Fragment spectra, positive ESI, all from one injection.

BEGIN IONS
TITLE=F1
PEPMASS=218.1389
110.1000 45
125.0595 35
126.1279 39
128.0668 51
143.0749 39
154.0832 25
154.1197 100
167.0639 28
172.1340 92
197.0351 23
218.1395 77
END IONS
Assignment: Neutral losses: CH2O2 to 172.1340. Fragment formulas: 126.1279 C8H16N+, 125.0595 C7H9O2+. Ion formula C10H20NO4+; adduct and structure open. RT 2.3 min.

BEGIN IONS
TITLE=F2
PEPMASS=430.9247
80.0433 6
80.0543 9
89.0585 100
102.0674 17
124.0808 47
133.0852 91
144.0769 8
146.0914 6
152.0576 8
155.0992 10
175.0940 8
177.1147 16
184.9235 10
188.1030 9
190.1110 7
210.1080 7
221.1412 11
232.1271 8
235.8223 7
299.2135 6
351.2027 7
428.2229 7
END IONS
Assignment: Fragments with one fitting formula: 146.0914 C5H12N3O2+, 89.0585 C4H9O2+. Commonly read as 89.0585 (polyethylene glycol unit), though other structures fit. RT 3.8 min.

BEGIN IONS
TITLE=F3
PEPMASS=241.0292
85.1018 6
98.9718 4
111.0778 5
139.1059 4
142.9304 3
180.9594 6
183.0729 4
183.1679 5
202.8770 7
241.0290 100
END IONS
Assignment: Ion formula C12H10NaO2S+; adduct and structure open. Another ion of the same compound would help confirm this. RT 6.2 min.

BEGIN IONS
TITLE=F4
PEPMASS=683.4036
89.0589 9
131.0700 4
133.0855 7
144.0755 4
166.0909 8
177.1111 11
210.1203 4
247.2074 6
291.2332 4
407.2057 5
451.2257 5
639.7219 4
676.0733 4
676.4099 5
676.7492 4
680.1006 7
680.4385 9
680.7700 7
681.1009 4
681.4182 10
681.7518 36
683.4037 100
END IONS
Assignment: Fragments with one fitting formula: 144.0755 C5H10N3O2+, 89.0589 C4H9O2+. Commonly read as 89.0589 (polyethylene glycol unit), though other structures fit. RT 6.3 min.

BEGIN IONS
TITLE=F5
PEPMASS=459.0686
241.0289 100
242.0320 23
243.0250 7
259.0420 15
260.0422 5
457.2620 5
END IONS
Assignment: Tentatively Diphenylsulfone, O=S(=O)(c1ccccc1)c1ccccc1 or a related isomer (C12H10O2S, [2M+Na]+). Likely class: Benzene and substituted derivatives. Another ion of the same compound would help confirm this. (p = 0.55). RT 6.2 min.

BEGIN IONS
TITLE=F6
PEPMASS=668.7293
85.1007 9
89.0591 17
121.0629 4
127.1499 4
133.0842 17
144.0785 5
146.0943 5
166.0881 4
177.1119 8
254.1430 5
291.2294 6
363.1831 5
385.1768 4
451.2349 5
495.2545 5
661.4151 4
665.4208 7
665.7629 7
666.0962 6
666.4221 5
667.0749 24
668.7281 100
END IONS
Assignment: Fragments with one fitting formula: 89.0591 C4H9O2+, 85.1007 C6H13+. Commonly read as 89.0591 (polyethylene glycol unit), though other structures fit. RT 6.3 min.

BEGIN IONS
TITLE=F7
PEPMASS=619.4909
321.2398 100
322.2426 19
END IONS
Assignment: Best ion formula, uncertain: C36H68NaO6+. (p = 0.82). RT 6.8 min.

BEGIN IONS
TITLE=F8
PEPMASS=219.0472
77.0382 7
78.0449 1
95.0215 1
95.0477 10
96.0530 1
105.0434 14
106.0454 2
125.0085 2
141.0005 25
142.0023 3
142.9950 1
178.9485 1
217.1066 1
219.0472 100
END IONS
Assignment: Neutral losses: C6H6 to 141.0005. Tentatively Diphenylsulfone, O=S(=O)(c1ccccc1)c1ccccc1 or a related isomer (C12H10O2S, [M+H]+). Likely class: Benzene and substituted derivatives. This scan alone may not settle the call. (p = 0.56). RT 6.2 min.
Possible structures for C12H10O2S [M+H]+ (probability): Diphenylsulfone, O=S(=O)(c1ccccc1)c1ccccc1, p=0.30 | something else, p=0.70

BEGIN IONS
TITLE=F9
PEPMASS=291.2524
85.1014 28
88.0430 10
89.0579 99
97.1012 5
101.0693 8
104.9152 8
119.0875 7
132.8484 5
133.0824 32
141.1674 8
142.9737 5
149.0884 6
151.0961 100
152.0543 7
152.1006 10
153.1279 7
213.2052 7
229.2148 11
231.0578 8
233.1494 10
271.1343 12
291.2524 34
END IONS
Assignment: Ion formula C16H35O4+; adduct and structure open. This scan alone may not settle the call. RT 6.0 min.

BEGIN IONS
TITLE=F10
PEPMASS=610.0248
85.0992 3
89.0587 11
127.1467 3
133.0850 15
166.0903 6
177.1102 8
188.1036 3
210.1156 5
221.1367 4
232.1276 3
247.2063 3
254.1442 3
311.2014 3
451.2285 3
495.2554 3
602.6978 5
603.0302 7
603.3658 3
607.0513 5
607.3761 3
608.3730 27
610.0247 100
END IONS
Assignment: Fragments with one fitting formula: 89.0587 C4H9O2+. Commonly read as 89.0587 (polyethylene glycol unit), though other structures fit. RT 6.3 min.

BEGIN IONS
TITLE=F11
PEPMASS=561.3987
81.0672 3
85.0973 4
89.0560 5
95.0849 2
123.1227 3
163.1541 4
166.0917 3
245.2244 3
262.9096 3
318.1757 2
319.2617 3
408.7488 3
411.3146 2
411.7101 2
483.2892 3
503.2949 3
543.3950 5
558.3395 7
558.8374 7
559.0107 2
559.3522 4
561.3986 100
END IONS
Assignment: Best ion formula, uncertain: C28H58NaO9+. This scan alone may not settle the call. RT 6.8 min.

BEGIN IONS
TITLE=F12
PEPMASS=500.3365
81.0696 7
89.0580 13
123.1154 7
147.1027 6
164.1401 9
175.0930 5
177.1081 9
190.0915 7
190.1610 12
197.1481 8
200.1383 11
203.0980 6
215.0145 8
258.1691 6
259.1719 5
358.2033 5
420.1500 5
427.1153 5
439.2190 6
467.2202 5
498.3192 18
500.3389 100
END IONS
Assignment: Fragments with one fitting formula: 81.0696 C6H9+. RT 4.2 min.

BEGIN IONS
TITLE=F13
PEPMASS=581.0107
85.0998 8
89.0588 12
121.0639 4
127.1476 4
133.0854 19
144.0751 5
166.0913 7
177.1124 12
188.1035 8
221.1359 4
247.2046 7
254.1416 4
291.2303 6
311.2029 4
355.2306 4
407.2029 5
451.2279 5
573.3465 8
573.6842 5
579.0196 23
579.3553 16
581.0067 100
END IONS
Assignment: Fragments with one fitting formula: 127.1476 C9H19+, 89.0588 C4H9O2+. Commonly read as 89.0588 (polyethylene glycol unit), though other structures fit. RT 6.4 min.

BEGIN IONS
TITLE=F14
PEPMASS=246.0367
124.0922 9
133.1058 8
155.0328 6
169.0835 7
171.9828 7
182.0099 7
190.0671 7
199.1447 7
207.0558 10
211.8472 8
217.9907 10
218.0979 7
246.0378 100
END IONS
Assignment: Ion formula C10H9NNaO5+; adduct and structure open. Another ion of the same compound would help confirm this. RT 0.8 min.

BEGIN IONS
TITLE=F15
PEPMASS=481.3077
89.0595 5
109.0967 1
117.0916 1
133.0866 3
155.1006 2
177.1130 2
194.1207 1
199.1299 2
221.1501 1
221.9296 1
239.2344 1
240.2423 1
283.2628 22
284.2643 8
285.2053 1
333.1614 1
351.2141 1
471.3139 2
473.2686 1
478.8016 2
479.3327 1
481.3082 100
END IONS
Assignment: Fragments with one fitting formula: 133.0866 C6H13O3+, 89.0595 C4H9O2+. Commonly read as 133.0866 (polyethylene glycol unit), 89.0595 (polyethylene glycol unit), though other structures fit. RT 7.6 min.

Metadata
Species: Homo sapiens
Mass spectrometer: maXis
Study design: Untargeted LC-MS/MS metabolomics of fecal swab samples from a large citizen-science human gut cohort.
Material: feces
Extract: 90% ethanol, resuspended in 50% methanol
Study: AmericanGut3K dataset
Repository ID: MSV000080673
